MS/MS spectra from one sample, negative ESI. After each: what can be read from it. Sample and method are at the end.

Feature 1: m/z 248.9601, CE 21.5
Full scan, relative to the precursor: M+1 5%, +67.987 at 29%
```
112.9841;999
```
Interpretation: Reads as inorganic or metal-containing ion. Retention 0.9 min.

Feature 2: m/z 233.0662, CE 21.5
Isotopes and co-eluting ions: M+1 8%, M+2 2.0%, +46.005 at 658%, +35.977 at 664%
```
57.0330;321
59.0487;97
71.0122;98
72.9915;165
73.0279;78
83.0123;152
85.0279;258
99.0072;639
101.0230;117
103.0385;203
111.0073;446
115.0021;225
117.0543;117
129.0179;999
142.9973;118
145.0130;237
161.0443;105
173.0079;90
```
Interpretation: Ion C9H13O7-, likely [M-H]- of C9H14O7; structure open. Much of the strong signal is not assigned to this ion. Retention 0.9 min.

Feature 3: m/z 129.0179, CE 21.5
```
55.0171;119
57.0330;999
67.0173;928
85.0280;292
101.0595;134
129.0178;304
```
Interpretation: Unassigned. The spectrum may be mixed. Retention 0.9 min.

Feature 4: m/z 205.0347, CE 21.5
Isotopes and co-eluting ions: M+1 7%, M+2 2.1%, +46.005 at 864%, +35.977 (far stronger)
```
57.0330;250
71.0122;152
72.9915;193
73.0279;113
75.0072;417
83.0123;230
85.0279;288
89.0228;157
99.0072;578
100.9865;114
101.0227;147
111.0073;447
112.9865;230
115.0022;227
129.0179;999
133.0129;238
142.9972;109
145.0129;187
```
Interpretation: Precursor loses C2H4O2 to 145.0129, C5H8O4 to 72.9915. Retention 0.9 min.

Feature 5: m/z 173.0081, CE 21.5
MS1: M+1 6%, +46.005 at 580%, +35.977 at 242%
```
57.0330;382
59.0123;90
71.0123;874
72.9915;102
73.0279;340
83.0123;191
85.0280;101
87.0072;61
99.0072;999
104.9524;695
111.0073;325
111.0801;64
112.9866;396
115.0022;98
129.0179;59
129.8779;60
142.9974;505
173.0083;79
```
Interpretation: Precursor loses CH2O to 142.9974, C2H4O2 to 112.9866, C2H2O3 to 99.0072. Retention 0.9 min.

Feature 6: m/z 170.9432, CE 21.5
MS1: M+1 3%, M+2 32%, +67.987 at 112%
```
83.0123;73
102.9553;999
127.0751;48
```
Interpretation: Reads as inorganic or metal-containing ion. Retention 0.9 min.

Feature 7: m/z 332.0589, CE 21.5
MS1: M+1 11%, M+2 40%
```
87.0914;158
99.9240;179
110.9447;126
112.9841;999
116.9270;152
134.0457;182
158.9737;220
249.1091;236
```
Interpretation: Reads as inorganic or metal-containing ion. Retention 0.9 min.

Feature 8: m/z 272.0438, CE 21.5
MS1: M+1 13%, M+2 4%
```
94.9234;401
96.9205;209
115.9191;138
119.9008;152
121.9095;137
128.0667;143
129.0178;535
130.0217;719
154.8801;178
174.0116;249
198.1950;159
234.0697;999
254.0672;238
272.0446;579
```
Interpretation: Reads as inorganic or metal-containing ion. This scan alone may not settle the call. Retention 0.9 min.

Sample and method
Organism or sample type: Solanum lycopersicum
Instrument: Thermo Q Exactive Plus Orbitrap
Preparation in this study: Roots ground in liquid nitrogen, extracted with isopropanol/chloroform/water plus EquiSPLASH standard; C30 reversed-phase UHPLC, Q Exactive Plus, data-dependent MS/MS, positive and negative mode.
Extract: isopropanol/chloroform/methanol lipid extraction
Material: roots
Strain: Moneymaker
Method: C30 reversed phase, negative mode
Treatment: hypoxia (48 h waterlogging)
Data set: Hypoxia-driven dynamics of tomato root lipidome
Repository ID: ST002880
